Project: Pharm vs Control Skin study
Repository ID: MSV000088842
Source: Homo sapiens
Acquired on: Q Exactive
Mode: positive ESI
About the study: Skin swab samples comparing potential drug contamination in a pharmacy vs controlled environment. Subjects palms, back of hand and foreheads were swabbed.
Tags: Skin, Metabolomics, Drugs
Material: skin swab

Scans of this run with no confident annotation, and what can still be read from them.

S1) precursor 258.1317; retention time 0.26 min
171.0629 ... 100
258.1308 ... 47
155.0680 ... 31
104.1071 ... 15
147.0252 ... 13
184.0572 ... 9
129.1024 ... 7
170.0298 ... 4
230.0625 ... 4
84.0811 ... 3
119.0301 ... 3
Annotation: By mass alone: 129.1024 C6H13N2O+, 104.1071 C5H14NO+. Formula: undetermined. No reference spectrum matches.

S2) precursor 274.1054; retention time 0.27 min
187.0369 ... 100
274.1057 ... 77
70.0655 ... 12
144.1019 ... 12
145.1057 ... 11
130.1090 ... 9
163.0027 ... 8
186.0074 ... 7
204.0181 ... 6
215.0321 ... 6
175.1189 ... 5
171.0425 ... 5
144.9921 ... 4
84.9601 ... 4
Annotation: Ion C13H17NNaO4+, likely [M+Na]+ of C13H17NO4; structure open. Confidence 0.84.
Structure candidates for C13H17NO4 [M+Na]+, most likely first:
  CCOC(=O)C(Cc1ccc(O)cc1)NC(C)=O: 0.10
  other: 0.90

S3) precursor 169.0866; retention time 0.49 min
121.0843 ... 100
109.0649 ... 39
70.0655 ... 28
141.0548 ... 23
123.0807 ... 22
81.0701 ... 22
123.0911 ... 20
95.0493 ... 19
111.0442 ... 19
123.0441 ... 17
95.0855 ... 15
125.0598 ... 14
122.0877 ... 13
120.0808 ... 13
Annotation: Neutral losses: C2H4 to 141.0548, CH2O2 to 123.0807, CH4S to 121.0843, C2H4O2 to 109.0649. By mass alone: 141.0548 C7H9O3+, 123.0807 C8H11O+, 109.0649 C7H9O+. Formula: undetermined. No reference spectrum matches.
